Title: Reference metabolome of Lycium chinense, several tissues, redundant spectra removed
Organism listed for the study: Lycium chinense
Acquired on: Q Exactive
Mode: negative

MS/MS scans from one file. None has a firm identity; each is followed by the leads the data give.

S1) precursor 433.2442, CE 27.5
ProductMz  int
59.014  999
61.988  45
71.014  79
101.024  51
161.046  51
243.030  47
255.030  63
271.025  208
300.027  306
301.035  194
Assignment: Best ion formula, uncertain: C21H37O9-.
Annotated peaks: 59.014 = C2H3O2- | 71.014 = C3H3O2- | 101.024 = C4H5O3- | 161.046 = C6H9O5-

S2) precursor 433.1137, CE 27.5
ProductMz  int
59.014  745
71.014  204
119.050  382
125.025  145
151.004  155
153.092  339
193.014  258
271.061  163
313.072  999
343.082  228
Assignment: [M-H]- of C21H22O10; probably 8-C-Glucosylnaringenin, O=C1CC(c2ccc(O)cc2)Oc2c1c(O)cc(O)c2C1OC(CO)C(O)C(O)C1O or a near isomer.
Annotated peaks: 59.014 = C2H3O2- | 71.014 = C3H3O2- | 119.050 = C8H7O- | 125.025 = C6H5O3- | 153.092 = C9H13O2- | 193.014 = C9H5O5- | 271.061 = C15H11O5- | 313.072 = C17H13O6- | 343.082 = C18H15O7- (loss of C3H6O3)
Chance of each structure for C21H22O10 [M-H]-: Hemiphloin, O=C1CC(c2ccc(O)cc2)Oc2cc(O)c(C3OC(CO)C(O)C(O)C3O)c(O)c21 0.17 | 8-C-Glucosylnaringenin, O=C1CC(c2ccc(O)cc2)Oc2c1c(O)cc(O)c2C1OC(CO)C(O)C(O)C1O 0.13 | none of these 0.70

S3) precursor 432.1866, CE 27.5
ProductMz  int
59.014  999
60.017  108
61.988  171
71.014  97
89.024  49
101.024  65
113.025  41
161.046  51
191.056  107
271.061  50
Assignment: By mass alone: 101.024 C4H5O3-, 71.014 C3H3O2-, 59.014 C2H3O2-. Formula candidates: C19H30NO10- 0.33. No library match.

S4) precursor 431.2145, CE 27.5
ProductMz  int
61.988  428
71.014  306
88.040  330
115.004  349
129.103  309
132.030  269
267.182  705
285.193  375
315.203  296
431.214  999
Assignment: Best ion formula, uncertain: C18H31N4O8-.
Annotated peaks: 71.014 = C3H3O2- | 88.040 = C3H6NO2- | 115.004 = C4H3O4- | 129.103 = C6H13N2O- | 132.030 = C4H6NO4- | 267.182 = C12H27O6- | 431.214 = C18H31N4O8- (precursor)

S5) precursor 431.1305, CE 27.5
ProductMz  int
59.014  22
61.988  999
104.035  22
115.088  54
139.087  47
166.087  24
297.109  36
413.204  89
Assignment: Formula candidates: C17H23N2O11- 0.74. If C17H23N2O11-: fragment formulas: 139.087 C7H11N2O-, 115.088 C5H11N2O-. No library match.

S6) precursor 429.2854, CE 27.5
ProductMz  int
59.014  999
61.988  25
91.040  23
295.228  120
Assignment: C23H41O7-; most likely C23H42O7 as [M-H]-. No structure assigned. Class: Fatty Acyls.
Annotated peaks: 59.014 = C2H3O2- | 295.228 = C18H31O3-

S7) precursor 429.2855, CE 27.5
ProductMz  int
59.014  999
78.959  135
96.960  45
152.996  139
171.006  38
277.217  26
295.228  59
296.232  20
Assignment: Best ion formula, uncertain: C23H41O7-.
Annotated peaks: 59.014 = C2H3O2-

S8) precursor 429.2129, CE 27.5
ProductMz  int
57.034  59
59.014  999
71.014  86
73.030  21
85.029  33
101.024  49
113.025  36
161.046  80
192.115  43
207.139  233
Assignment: C21H33O9-; most likely C21H34O9 as [M-H]-. No structure assigned.
Annotated peaks: 57.034 = C3H5O- | 59.014 = C2H3O2- | 71.014 = C3H3O2- | 101.024 = C4H5O3- | 161.046 = C6H9O5- | 207.139 = C13H19O2-

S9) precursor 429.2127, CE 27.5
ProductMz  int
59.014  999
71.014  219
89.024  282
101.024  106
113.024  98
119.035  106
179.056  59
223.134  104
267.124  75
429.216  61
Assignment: C21H33O9-; most likely C21H34O9 as [M-H]-. No structure assigned.
Annotated peaks: 59.014 = C2H3O2- | 71.014 = C3H3O2- | 89.024 = C3H5O3- | 101.024 = C4H5O3- | 113.024 = C5H5O3- | 119.035 = C4H7O4- | 179.056 = C6H11O6- | 267.124 = C14H19O5- | 429.216 = C21H33O9- (precursor)

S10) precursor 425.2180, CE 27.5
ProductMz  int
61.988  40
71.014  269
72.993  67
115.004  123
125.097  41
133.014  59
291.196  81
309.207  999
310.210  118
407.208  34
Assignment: C22H33O8-; most likely C22H34O8 as [M-H]-. No structure assigned.

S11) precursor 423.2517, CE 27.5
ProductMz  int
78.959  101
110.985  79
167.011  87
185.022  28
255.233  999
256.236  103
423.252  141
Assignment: Tentatively CCCCCCCCCCCCCCCC(=O)OCC(O)COP(=O)(O)OC or a related isomer (C20H41O7P, [M-H]-). Class: Glycerophospholipids.
Annotated peaks: 78.959 = O3P- | 110.985 = CH4O4P- | 167.011 = C4H8O5P- | 255.233 = C16H31O2- | 423.252 = C20H40O7P- (precursor)
Chance of each structure for C20H41O7P [M-H]-: CCCCCCCCCCCCCCCC(=O)OCC(O)COP(=O)(O)OC 0.56 | CCCCCCCCCCCCCCCC(=O)OC(CO)COP(=O)(O)OC (in silico) 0.04 | (2-methoxy-3-phosphonooxypropyl) hexadecanoate, CCCCCCCCCCCCCCCC(=O)OCC(COP(=O)(O)O)OC 0.04 | none of these 0.36

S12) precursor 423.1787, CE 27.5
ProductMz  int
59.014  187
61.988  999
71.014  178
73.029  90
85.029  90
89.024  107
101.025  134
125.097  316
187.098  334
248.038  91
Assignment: By mass alone: 125.097 C8H13O-, 101.025 C4H5O3-, 89.024 C3H5O3-, 85.029 C4H5O2-, 73.029 C3H5O2-, 71.014 C3H3O2-, 59.014 C2H3O2-. No confident formula. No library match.

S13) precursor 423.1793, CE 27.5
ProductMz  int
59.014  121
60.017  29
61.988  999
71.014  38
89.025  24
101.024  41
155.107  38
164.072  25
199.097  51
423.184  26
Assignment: By mass alone: 59.014 C2H3O2-. No confident formula. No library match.

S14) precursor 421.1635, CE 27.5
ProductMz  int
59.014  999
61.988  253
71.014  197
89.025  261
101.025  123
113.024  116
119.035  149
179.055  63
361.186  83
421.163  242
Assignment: By mass alone: 113.024 C5H5O3-, 101.025 C4H5O3-, 89.025 C3H5O3-, 71.014 C3H3O2-, 59.014 C2H3O2-. Commonly read as 89.025 (lactate), though other structures fit. No confident formula. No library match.

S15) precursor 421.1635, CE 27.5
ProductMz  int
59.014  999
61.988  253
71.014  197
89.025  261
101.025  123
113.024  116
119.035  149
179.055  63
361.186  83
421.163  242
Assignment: By mass alone: 113.024 C5H5O3-, 101.025 C4H5O3-, 89.025 C3H5O3-, 71.014 C3H3O2-, 59.014 C2H3O2-. Commonly read as 89.025 (lactate), though other structures fit. No confident formula. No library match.

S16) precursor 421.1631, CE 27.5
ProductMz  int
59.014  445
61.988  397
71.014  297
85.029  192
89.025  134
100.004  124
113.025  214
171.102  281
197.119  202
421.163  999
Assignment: By mass alone: 113.025 C5H5O3-, 100.004 C3H2NO3-, 89.025 C3H5O3-, 85.029 C4H5O2-, 71.014 C3H3O2-, 59.014 C2H3O2-. Commonly read as 113.025 (hexuronic acid or hexose fragment), 89.025 (lactate), though other structures fit. No confident formula. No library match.

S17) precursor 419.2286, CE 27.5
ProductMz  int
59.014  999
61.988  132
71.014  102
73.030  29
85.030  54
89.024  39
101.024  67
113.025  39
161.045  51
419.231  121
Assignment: Best ion formula, uncertain: C20H35O9-.
Annotated peaks: 59.014 = C2H3O2- | 71.014 = C3H3O2- | 85.030 = C4H5O2- | 101.024 = C4H5O3- | 161.045 = C6H9O5- | 419.231 = C20H35O9- (precursor)

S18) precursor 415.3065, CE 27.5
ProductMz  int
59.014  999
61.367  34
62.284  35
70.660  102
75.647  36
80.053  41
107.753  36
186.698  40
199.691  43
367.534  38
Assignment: C23H43O6-; most likely C23H44O6 as [M-H]-. No structure assigned.
Annotated peaks: 59.014 = C2H3O2-

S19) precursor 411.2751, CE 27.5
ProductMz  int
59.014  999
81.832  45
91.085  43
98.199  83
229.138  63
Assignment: C23H39O6-; most likely C23H40O6 as [M-H]-. No structure assigned.
Annotated peaks: 59.014 = C2H3O2-

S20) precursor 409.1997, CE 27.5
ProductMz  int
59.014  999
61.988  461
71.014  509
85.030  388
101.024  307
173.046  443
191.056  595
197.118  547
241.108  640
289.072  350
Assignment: By mass alone: 101.024 C4H5O3-, 85.030 C4H5O2-, 71.014 C3H3O2-, 59.014 C2H3O2-. No confident formula. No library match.

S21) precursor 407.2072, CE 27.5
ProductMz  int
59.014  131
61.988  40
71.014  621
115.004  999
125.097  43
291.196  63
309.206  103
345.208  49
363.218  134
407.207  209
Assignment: C22H31O7-; most likely C22H32O7 as [M-H]-. No structure assigned.
Annotated peaks: 59.014 = C2H3O2- | 71.014 = C3H3O2- | 115.004 = C4H3O4- | 125.097 = C8H13O- | 345.208 = C21H29O4- (loss of CH2O3) | 363.218 = C21H31O5- (loss of CO2) | 407.207 = C22H31O7- (precursor)

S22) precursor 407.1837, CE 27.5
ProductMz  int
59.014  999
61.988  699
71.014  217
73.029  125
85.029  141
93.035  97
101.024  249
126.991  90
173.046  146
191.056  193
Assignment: By mass alone: 101.024 C4H5O3-, 93.035 C6H5O-, 85.029 C4H5O2-, 73.029 C3H5O2-, 71.014 C3H3O2-, 59.014 C2H3O2-. Formula candidates: C20H27N2O7- 0.09. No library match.

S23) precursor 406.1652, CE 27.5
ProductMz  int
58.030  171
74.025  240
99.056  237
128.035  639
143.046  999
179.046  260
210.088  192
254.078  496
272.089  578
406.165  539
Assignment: Tentatively CCCCCC(O)SCC(NC(=O)CCC(N)C(=O)O)C(=O)NCC(=O)O or a related isomer (C16H29N3O7S, [M-H]-). Class: Carboxylic acids and derivatives.
Annotated peaks: 58.030 = C2H4NO- | 74.025 = C2H4NO2- | 99.056 = C4H7N2O- | 128.035 = C5H6NO3- | 143.046 = C5H7N2O3- | 179.046 = C8H7N2O3- | 406.165 = C16H28N3O7S- (precursor)

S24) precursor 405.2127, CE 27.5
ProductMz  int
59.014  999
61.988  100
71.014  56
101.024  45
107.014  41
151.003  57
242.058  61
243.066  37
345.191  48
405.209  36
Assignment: C19H33O9-; most likely C19H34O9 as [M-H]-. No structure assigned.
Annotated peaks: 59.014 = C2H3O2- | 71.014 = C3H3O2- | 101.024 = C4H5O3-

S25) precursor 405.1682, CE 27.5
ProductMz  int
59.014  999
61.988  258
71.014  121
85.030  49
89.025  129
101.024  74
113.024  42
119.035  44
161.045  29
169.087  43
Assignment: By mass alone: 101.024 C4H5O3-, 89.025 C3H5O3-, 71.014 C3H3O2-, 59.014 C2H3O2-. No confident formula. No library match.

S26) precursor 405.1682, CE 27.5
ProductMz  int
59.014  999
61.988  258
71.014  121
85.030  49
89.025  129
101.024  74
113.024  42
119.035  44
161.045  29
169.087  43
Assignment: By mass alone: 101.024 C4H5O3-, 89.025 C3H5O3-, 71.014 C3H3O2-, 59.014 C2H3O2-. No confident formula. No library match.

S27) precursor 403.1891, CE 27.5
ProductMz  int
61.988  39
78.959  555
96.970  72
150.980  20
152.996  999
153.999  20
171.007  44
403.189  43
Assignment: A weak lead: LPA 16:3, C19H33O7P, [M-H]-.
Annotated peaks: 78.959 = O3P- | 96.970 = H2O4P- | 152.996 = C3H6O5P- | 171.007 = C3H8O6P- | 403.189 = C19H32O7P- (precursor)

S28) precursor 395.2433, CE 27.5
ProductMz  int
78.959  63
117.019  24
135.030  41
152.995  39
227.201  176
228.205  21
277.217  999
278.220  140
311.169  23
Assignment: Formula candidates: C22H35O6- 0.64. If C22H35O6-: fragments: 277.217 C18H29O2-, 227.201 C14H27O2-, 135.030 C4H7O5-. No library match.

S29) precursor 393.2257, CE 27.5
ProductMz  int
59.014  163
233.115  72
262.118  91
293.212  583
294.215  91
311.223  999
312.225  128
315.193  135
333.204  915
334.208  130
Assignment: By mass alone: 59.014 C2H3O2-. No confident formula. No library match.

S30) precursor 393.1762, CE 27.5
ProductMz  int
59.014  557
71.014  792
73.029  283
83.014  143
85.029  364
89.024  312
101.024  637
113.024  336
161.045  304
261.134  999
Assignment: C17H29O10-; most likely C17H30O10 as [M-H]-. No structure assigned.
Annotated peaks: 59.014 = C2H3O2- | 71.014 = C3H3O2- | 73.029 = C3H5O2- | 83.014 = C4H3O2- | 85.029 = C4H5O2- | 89.024 = C3H5O3- | 101.024 = C4H5O3- | 113.024 = C5H5O3- | 161.045 = C6H9O5-
